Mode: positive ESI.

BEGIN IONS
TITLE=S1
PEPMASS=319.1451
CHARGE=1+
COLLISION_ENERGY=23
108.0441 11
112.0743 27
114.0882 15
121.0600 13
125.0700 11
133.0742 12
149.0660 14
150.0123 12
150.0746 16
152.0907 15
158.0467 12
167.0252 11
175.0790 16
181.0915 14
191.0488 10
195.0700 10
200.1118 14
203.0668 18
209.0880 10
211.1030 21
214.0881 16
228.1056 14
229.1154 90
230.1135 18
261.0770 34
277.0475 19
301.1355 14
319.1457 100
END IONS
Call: Precursor loses H2O to 301.1355. By mass alone: 133.0742 C8H9N2+, 108.0441 C6H6NO+. Formula: undetermined. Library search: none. Observed at 1.4 min.

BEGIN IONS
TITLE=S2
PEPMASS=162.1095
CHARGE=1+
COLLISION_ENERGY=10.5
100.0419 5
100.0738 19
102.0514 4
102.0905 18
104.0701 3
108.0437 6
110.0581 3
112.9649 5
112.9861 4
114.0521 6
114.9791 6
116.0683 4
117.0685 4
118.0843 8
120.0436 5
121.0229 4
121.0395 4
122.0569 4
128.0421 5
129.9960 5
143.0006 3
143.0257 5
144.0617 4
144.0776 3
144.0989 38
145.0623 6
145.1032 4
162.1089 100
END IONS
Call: Precursor loses H2O to 144.0989, C2H6O to 116.0683. By mass alone: 118.0843 C5H12NO2+, 104.0701 C4H10NO2+. Formula: undetermined. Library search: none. Observed at 1.3 min.

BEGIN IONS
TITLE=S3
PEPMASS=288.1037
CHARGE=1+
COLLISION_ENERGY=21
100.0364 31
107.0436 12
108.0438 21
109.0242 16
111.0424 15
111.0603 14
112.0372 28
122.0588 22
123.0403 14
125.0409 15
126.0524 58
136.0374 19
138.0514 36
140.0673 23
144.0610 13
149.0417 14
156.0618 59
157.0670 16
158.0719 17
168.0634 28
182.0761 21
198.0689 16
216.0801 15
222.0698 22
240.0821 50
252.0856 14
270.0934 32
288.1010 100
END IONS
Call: Precursor loses H2O to 270.0934, C5H8O4 to 156.0618, C6H10O5 to 126.0524. Ranked ion formulas (unconfirmed): C10H19NNaO7+ 0.90. If right, neutral C10H19NO7, [M+Na]+. Assuming C10H19NNaO7+: assigned ions: 270.0934 C10H17NNaO6+, 240.0821 C9H15NNaO5+, 168.0634 C8H10NO3+, 156.0618 C5H11NNaO3+, 144.0610 C4H11NNaO3+, 140.0673 C5H11NNaO2+, 138.0514 C5H9NNaO2+, 136.0374 C7H6NO2+, 126.0524 C4H9NNaO2+, 123.0403 C5H8NaO2+, 122.0588 C7H8NO+, 111.0424 C6H7O2+, 109.0242 C4H6NaO2+, 108.0438 C6H6NO+, 100.0364 C2H7NNaO2+. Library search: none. Observed at 1.1 min.

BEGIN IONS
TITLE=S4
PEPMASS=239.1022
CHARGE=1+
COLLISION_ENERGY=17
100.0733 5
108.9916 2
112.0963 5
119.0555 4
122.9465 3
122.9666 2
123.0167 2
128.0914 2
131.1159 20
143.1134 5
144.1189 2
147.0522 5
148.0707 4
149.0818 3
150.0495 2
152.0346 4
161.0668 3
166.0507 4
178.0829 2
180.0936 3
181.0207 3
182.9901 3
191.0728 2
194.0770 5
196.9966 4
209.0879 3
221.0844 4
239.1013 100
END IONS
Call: Ranked ion formulas (unconfirmed): C11H15N2O4+ 0.13. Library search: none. Observed at 1.4 min.

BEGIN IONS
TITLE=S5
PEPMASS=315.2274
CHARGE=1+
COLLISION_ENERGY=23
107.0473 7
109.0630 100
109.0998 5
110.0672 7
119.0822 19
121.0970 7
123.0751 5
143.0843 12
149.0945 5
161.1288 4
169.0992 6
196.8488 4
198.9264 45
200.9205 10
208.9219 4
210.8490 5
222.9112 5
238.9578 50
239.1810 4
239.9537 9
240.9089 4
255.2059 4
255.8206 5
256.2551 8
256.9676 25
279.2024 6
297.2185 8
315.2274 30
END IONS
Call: [M+H]+ of C21H30O2, probably progesterone, CC(=O)C1CCC2C3CCC4=CC(=O)CCC4(C)C3CCC12C. Observed at 0.2 min.

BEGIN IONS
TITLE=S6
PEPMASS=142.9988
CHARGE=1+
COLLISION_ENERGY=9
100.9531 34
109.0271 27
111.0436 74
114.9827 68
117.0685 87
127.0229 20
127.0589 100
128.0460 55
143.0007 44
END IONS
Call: Precursor loses C3H6 to 100.9531. Formula: undetermined. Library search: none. Observed at 0.7 min.

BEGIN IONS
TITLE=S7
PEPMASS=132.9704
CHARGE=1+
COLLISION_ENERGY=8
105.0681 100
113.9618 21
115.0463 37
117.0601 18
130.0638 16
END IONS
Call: Formula: undetermined. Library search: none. Observed at 0.9 min.

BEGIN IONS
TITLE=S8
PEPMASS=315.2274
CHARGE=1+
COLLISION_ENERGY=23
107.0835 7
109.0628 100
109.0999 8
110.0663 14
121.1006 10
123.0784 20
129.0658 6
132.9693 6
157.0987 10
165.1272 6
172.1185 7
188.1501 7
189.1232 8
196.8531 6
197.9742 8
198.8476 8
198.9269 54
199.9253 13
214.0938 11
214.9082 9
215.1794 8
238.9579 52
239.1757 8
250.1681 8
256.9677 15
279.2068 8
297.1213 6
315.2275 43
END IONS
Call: By mass alone: 121.1006 C9H13+, 109.0999 C8H13+. Formula: undetermined. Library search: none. Observed at 1.0 min.

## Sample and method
Sample origin: Homo sapiens
Acquired on: Agilent 6550 QTOF
Method: RPLC positive mode
Clinical group: unexplained infertility
Material: follicular fluid
This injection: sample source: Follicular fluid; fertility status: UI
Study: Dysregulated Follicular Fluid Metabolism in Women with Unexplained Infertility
